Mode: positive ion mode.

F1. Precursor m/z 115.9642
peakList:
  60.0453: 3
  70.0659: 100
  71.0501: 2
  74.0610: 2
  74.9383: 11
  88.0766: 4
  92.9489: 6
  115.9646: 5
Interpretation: Likely nickel adduct ion: NiC2H4NO+. A better scan would help confirm this. Eluted at 5.9 min.

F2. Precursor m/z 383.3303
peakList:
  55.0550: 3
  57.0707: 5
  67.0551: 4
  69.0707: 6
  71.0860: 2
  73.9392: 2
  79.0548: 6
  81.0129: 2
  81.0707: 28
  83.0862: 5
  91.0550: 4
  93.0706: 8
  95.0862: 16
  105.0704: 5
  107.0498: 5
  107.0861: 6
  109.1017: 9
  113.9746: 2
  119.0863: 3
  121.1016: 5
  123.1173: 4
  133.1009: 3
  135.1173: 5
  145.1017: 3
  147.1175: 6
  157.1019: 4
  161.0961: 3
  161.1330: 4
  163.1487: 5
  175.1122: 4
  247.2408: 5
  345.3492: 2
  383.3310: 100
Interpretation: Tentatively 3,5-cholestadien-7-one, CC(C)CCCC(C)C1CCC2C3C(=O)C=C4C=CCCC4(C)C3CCC12C or a related isomer (C27H42O, [M+H]+). Class: Steroids and steroid derivatives. Eluted at 5.9 min.
Chance of each structure for C27H42O [M+H]+: 3,5-cholestadien-7-one, CC(C)CCCC(C)C1CCC2C3C(=O)C=C4C=CCCC4(C)C3CCC12C: 32%; CC(C)CCCC(C)C1CCC2C3=CC=C4CC(=O)CCC4(C)C3CCC21C: 20%; CC(C)CCCC(C)C1CCC2C3=CC(=O)C4CC=CCC4(C)C3CCC21C: 6%; not listed: 42%
Peak assignments: 55.0550 = C4H7+; 57.0707 = C4H9+; 67.0551 = C5H7+; 69.0707 = C5H9+; 71.0860 = C5H11+; 79.0548 = C6H7+; 81.0707 = C6H9+; 83.0862 = C6H11+; 91.0550 = C7H7+; 93.0706 = C7H9+; 95.0862 = C7H11+; 105.0704 = C8H9+; 107.0498 = C7H7O+; 107.0861 = C8H11+; 109.1017 = C8H13+; 119.0863 = C9H11+; 121.1016 = C9H13+; 123.1173 = C9H15+; 135.1173 = C10H15+; 145.1017 = C11H13+; 147.1175 = C11H15+; 157.1019 = C12H13+; 161.0961 = C11H13O+; 161.1330 = C12H17+; 163.1487 = C12H19+; 175.1122 = C12H15O+; 383.3310 = precursor

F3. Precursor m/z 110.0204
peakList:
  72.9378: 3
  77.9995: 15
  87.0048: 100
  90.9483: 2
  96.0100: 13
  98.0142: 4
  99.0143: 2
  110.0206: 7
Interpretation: Likely magnesium adduct ion: MgC2H4N3O+. A better scan would help confirm this. Eluted at 5.8 min.

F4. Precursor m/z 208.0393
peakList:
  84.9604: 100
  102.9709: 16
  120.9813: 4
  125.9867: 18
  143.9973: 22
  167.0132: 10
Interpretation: Likely calcium adduct ion: CaC7H10N3O2+. Eluted at 5.9 min.

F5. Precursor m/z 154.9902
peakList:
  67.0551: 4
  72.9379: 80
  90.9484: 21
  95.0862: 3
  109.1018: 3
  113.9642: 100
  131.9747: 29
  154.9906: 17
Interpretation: Likely inorganic or metal-containing ion. Eluted at 5.8 min.

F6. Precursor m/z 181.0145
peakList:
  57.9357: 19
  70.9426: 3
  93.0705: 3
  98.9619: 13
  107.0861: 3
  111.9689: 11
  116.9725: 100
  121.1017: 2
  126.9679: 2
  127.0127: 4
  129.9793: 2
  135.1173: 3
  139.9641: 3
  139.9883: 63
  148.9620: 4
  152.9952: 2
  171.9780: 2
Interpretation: Likely inorganic or metal-containing ion. Eluted at 5.8 min.

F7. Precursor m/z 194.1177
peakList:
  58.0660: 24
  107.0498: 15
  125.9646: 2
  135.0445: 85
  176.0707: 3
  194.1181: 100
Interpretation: C11H16NO2+; most likely C11H16NO2 as [M]+. No structure assigned. Eluted at 5.8 min.
Chance of each structure for C11H16NO2 [M]+: (4-carboxyphenyl)methyl-trimethylazanium, C[N+](C)(C)Cc1ccc(C(=O)O)cc1: 57%; (3-carboxyphenyl)methyl-trimethylazanium, C[N+](C)(C)Cc1cccc(C(=O)O)c1: 6%; not listed: 37%
Peak assignments: 58.0660 = C3H8N+; 107.0498 = C7H7O+ (loss of C4H9NO); 135.0445 = C8H7O2+ (loss of C3H9N); 194.1181 = precursor

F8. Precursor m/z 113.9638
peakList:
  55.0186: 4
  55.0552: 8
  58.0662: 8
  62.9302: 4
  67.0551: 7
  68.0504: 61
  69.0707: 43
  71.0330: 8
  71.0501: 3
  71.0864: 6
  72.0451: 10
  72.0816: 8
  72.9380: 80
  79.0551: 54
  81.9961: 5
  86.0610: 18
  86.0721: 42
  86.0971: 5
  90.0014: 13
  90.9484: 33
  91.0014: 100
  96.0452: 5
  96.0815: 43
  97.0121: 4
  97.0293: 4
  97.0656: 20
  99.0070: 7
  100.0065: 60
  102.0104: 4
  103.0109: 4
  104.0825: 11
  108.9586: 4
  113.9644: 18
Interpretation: Likely iron adduct ion: FeC2H4NO+. Eluted at 5.9 min.

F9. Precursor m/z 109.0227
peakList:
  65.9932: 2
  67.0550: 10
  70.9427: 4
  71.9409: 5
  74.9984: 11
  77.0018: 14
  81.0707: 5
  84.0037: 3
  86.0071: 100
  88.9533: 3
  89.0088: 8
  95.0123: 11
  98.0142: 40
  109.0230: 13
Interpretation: No formula scored well. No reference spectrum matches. Eluted at 5.9 min.

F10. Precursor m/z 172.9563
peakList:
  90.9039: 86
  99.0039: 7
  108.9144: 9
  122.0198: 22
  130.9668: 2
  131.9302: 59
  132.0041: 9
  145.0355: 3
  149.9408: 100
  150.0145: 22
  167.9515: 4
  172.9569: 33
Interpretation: Likely inorganic or metal-containing ion. Eluted at 6.0 min.

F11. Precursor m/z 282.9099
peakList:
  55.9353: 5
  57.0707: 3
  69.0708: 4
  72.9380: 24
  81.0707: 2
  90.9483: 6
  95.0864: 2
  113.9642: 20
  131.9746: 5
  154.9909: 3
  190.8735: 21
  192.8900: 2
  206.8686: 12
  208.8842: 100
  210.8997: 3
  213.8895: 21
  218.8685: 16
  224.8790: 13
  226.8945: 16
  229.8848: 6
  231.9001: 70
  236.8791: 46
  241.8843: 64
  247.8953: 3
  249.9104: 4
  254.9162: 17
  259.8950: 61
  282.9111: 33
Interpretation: Likely inorganic or metal-containing ion. Eluted at 5.9 min.

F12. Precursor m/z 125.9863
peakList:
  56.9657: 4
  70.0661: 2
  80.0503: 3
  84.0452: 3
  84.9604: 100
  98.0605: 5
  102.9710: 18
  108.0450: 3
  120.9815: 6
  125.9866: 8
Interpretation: Likely calcium adduct ion: CaC3H4NO2+. Eluted at 5.9 min.

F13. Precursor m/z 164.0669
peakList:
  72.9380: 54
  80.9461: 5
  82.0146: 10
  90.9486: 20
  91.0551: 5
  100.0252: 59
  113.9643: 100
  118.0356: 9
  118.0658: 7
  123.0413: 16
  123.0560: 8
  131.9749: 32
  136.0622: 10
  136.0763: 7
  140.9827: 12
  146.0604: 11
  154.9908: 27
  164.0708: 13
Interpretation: Small ions: 91.0551 C7H7+. No formula scored well. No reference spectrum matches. Eluted at 5.9 min.

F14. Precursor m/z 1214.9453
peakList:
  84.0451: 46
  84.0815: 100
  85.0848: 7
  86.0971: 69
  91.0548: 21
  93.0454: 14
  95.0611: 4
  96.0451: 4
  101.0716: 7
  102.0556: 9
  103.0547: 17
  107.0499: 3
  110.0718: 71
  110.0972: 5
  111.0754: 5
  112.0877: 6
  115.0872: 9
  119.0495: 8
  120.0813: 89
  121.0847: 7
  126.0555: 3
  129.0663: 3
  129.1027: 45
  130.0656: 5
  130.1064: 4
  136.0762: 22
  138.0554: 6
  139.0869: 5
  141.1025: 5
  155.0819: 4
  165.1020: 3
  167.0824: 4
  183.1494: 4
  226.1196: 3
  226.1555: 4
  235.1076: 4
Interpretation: Small ions: 120.0813 C8H10N+, 115.0872 C5H11N2O+, 110.0972 C7H12N+, 110.0718 C5H8N3+, 103.0547 C8H7+, 102.0556 C4H8NO2+, 101.0716 C4H9N2O+, 93.0454 C5H5N2+, 91.0548 C7H7+, 86.0971 C5H12N+, 84.0815 C5H10N+, 84.0451 C4H6NO+. No formula scored well. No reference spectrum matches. Eluted at 6.0 min.

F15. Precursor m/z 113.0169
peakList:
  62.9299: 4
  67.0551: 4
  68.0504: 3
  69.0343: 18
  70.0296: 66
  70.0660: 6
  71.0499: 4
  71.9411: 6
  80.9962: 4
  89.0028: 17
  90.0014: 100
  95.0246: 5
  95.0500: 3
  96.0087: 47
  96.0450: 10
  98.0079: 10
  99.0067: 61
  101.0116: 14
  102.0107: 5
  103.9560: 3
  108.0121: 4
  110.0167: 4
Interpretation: No formula scored well. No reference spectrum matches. Eluted at 5.9 min.

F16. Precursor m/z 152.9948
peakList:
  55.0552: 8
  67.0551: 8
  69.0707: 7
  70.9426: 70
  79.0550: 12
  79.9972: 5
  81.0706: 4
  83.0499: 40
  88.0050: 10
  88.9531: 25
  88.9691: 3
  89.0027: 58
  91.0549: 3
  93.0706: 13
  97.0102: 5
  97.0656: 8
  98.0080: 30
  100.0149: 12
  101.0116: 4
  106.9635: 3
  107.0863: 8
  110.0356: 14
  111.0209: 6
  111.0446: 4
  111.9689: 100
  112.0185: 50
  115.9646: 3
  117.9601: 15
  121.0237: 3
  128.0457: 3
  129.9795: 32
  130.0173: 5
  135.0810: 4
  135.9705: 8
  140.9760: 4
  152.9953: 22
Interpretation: Likely inorganic or metal-containing ion. A better scan would help confirm this. Eluted at 5.9 min.

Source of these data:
Organism or sample type: Mus musculus
MS platform: Q Exactive Plus
Preparation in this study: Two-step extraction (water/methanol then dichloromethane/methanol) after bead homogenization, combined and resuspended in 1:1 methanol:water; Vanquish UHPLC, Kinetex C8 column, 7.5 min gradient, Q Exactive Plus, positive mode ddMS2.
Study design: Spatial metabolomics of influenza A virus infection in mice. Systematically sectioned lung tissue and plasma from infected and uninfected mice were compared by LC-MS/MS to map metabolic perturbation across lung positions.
This injection: health: influenza; material: lung tissue; extract: methanol-water then dichloromethane-methanol; treatment: influenza A virus infection; latitude and longitude as deposited: 35.19 N, 97.44 W; method: C8 reverse phase, positive polarity, ddMS2, Q Exactive Plus
Study: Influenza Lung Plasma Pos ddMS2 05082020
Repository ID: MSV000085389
